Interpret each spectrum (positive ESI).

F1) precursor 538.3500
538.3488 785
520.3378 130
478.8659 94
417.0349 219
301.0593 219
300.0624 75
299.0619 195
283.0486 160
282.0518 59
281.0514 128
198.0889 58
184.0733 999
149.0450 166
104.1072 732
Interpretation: Candidate ion formulas, none certain: C26H53NO8P+ (score 0.77, explains 57%). If right, neutral C26H52NO8P, [M+H]+. If C26H53NO8P+: assigned ions: 198.0889 C6H17NO4P+, 184.0733 C5H15NO4P+, 149.0450 C5H9O5+, 104.1072 C5H14NO+. Eluted at 22.9 min.

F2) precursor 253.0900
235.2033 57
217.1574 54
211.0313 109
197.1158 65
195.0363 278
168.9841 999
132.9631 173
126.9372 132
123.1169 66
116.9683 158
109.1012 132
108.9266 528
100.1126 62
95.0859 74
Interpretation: Fragments with one fitting formula: 123.1169 C9H15+, 109.1012 C8H13+, 95.0859 C7H11+. Eluted at 23.4 min.

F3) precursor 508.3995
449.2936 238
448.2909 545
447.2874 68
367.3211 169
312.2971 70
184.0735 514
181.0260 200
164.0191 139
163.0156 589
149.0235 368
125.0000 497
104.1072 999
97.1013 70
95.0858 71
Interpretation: Fragments with one fitting formula: 104.1072 C5H14NO+, 97.1013 C7H13+, 95.0858 C7H11+. Eluted at 23.5 min.

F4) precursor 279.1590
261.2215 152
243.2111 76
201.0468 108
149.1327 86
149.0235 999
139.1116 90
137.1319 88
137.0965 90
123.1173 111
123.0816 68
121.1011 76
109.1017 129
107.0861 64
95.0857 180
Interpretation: Likely formula C16H22O4 ([M+H]+, ion C16H23O4+). Likely class: Benzene and substituted derivatives. Estimated probability 0.96. Eluted at 23.5 min.
Structure candidates for C16H22O4 [M+H]+, most likely first: Dibutyl phthalate, CCCCOC(=O)c1ccccc1C(=O)OCCCC 20% | Diisobutyl phthalate, CC(C)COC(=O)c1ccccc1C(=O)OCC(C)C 11% | MEHP, CCCCC(CC)COC(=O)c1ccccc1C(=O)O 6% | Octyl hydrogen phthalate, CCCCCCCCOC(=O)c1ccccc1C(=O)O 4% | other 59%
Peaks: 95.0857 C7H11+ loss of C9H12O4 | 107.0861 C8H11+ loss of C8H12O4 | 109.1017 C8H13+ loss of C8H10O4 | 121.1011 C9H13+ loss of C7H10O4 | 123.0816 C8H11O+ loss of C8H12O3 | 123.1173 C9H15+ loss of C7H8O4 | 137.0965 C9H13O+ loss of C7H10O3 | 137.1319 C10H17+ loss of C6H6O4 | 139.1116 C9H15O+ loss of C7H8O3 | 149.0235 C8H5O3+ loss of C8H18O | 149.1327 C11H17+ loss of C5H6O4

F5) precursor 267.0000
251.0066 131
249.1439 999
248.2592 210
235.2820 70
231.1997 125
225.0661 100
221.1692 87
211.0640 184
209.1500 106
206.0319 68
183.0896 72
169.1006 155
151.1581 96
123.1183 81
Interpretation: Likely inorganic or metal-containing ion. A better scan would help confirm this. Estimated probability 0.78. Eluted at 23.9 min.

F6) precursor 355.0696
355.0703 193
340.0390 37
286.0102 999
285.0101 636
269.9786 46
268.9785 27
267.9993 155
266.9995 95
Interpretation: Likely siloxane background ion. A better scan would help confirm this. Estimated probability 0.93. Eluted at 23.9 min.

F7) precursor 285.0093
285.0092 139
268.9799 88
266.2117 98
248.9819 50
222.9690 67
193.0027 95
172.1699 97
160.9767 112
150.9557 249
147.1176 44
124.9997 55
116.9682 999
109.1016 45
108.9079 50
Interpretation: Likely inorganic or metal-containing ion. Estimated probability 0.80. Eluted at 23.9 min.

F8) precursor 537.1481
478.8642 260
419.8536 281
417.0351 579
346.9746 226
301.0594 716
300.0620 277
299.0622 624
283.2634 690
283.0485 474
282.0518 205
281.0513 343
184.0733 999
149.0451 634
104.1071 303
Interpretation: Fragments with one fitting formula: 104.1071 C5H14NO+. Eluted at 23.9 min.

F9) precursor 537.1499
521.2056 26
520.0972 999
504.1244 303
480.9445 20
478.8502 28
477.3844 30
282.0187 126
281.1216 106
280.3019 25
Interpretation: Likely siloxane background ion. A better scan would help confirm this. Estimated probability 0.87. Eluted at 24.2 min.

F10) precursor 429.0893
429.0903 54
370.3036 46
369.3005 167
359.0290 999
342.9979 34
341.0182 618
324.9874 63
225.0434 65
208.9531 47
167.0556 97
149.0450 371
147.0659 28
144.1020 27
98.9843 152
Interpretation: Likely siloxane background ion. Estimated probability 0.95. Eluted at 24.2 min.

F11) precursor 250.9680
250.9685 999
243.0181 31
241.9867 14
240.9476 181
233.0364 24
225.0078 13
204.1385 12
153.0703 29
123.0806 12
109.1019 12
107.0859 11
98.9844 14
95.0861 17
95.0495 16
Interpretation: Not annotated. Eluted at 24.2 min.

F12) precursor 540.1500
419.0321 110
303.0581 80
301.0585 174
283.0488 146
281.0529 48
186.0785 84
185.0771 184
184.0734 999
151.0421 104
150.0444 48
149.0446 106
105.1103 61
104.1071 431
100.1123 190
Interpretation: Fragments with one fitting formula: 104.1071 C5H14NO+, 100.1123 C6H14N+. Eluted at 24.4 min.

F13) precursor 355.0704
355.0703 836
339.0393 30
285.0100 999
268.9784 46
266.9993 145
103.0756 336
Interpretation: Likely siloxane background ion. Estimated probability 0.95. Eluted at 24.6 min.

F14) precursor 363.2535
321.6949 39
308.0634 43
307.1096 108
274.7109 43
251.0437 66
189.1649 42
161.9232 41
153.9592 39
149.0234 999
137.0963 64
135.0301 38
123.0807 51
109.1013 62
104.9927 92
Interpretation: Likely formula C22H34O4 ([M+H]+, ion C22H35O4+). A better scan would help confirm this. Estimated probability 0.90. Eluted at 24.6 min.
Peaks: 109.1013 C8H13+ | 123.0807 C8H11O+ | 137.0963 C9H13O+ | 149.0234 C8H5O3+ | 189.1649 C14H21+ loss of C8H14O4

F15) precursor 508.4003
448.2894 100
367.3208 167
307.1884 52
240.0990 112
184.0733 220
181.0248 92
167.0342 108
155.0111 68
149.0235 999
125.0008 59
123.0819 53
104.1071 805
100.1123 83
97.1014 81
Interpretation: Fragments with one fitting formula: 104.1071 C5H14NO+, 100.1123 C6H14N+, 97.1014 C7H13+. Eluted at 24.7 min.

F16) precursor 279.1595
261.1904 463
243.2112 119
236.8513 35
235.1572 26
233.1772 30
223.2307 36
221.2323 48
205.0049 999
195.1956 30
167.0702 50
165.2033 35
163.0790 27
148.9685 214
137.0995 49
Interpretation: Composition C16H23O4+; not identified further. A better scan would help confirm this. Much of the strong signal is not assigned to this ion. Eluted at 24.8 min.

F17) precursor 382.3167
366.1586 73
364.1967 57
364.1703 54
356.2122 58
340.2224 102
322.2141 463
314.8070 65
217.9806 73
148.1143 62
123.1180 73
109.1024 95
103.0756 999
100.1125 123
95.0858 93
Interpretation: Fragments with one fitting formula: 103.0756 C5H11O2+, 100.1125 C6H14N+, 95.0858 C7H11+. Eluted at 24.8 min.

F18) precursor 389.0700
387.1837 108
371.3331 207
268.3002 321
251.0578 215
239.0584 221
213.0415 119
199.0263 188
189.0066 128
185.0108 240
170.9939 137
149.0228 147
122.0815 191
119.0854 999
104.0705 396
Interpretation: Fragments with one fitting formula: 122.0815 C4H12NO3+, 119.0854 C9H11+, 104.0705 C4H10NO2+. Eluted at 25.0 min.

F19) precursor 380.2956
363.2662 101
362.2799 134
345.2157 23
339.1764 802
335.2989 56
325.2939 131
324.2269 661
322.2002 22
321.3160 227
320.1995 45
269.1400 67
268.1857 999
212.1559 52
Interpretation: Composition C26H38NO+; not identified further. A better scan would help confirm this. Much of the strong signal is not assigned to this ion. Eluted at 25.3 min.

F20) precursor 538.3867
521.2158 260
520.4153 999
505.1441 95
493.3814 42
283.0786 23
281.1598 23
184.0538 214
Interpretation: Composition C27H57NO7P+; not identified further. A better scan would help confirm this. Much of the strong signal is not assigned to this ion. Eluted at 25.3 min.

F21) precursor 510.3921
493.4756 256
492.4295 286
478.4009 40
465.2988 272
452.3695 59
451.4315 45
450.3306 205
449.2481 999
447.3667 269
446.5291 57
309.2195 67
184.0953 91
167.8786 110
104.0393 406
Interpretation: Tentative composition C26H57NO6P+. Much of the strong signal is not assigned to this ion. Eluted at 25.5 min.

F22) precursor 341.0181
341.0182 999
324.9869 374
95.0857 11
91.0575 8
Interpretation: Candidate ion formulas, none certain: C10H15O9P2+ (score 0.41, explains 71%); C14H14ClN2O2S2+ (score 0.29, explains 71%). Eluted at 25.5 min.

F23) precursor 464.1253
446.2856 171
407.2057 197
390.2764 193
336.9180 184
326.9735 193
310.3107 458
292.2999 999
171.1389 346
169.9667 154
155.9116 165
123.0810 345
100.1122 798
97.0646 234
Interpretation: Fragments with one fitting formula: 171.1389 C10H19O2+, 123.0810 C8H11O+, 100.1122 C6H14N+. Eluted at 25.8 min.

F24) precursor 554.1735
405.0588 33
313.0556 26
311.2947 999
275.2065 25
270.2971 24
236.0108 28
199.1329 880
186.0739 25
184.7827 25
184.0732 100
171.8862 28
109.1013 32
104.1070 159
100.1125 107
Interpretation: Fragments with one fitting formula: 104.1070 C5H14NO+, 100.1125 C6H14N+. Eluted at 26.4 min.

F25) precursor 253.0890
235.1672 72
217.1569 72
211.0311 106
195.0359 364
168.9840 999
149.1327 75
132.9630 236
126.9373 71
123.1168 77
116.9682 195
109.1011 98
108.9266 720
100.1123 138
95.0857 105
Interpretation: Fragments with one fitting formula: 149.1327 C11H17+, 123.1168 C9H15+, 109.1011 C8H13+, 95.0857 C7H11+. Eluted at 26.6 min.

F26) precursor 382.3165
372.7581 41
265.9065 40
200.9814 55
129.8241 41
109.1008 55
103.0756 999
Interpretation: Fragments with one fitting formula: 109.1008 C8H13+, 103.0756 C5H11O2+. Eluted at 27.0 min.

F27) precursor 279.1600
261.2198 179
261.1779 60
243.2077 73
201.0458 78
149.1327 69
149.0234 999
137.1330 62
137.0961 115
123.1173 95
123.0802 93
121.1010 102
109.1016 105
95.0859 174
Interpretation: Likely formula C16H22O4 ([M+H]+, ion C16H23O4+). Likely class: Benzene and substituted derivatives. Estimated probability 0.93. Eluted at 27.0 min.
Structure candidates for C16H22O4 [M+H]+, most likely first: Dibutyl phthalate, CCCCOC(=O)c1ccccc1C(=O)OCCCC 30% | Diisobutyl phthalate, CC(C)COC(=O)c1ccccc1C(=O)OCC(C)C 7% | MEHP, CCCCC(CC)COC(=O)c1ccccc1C(=O)O 5% | other 58%
Peaks: 95.0859 C7H11+ loss of C9H12O4 | 109.1016 C8H13+ loss of C8H10O4 | 121.1010 C9H13+ loss of C7H10O4 | 123.0802 C8H11O+ loss of C8H12O3 | 123.1173 C9H15+ loss of C7H8O4 | 137.0961 C9H13O+ loss of C7H10O3 | 137.1330 C10H17+ loss of C6H6O4 | 149.0234 C8H5O3+ loss of C8H18O | 149.1327 C11H17+ loss of C5H6O4

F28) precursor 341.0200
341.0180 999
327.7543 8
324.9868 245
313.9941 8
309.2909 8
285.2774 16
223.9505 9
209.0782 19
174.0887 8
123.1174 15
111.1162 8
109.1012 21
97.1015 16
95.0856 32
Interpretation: Fragments with one fitting formula: 123.1174 C9H15+, 109.1012 C8H13+, 97.1015 C7H13+, 95.0856 C7H11+. Eluted at 27.2 min.

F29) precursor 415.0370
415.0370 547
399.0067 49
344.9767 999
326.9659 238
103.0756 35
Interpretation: Likely inorganic or metal-containing ion. Estimated probability 0.80. Eluted at 27.4 min.

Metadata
Source: Mus musculus
Instrument: LTQ Orbitrap Velos
Sample: material: lung; time: 4 days; method: lipidomics LC-MS/MS positive mode, LTQ Orbitrap Velos
Dataset: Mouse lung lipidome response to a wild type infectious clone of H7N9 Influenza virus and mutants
Keywords: omics, lipidomics, H7N9
Repository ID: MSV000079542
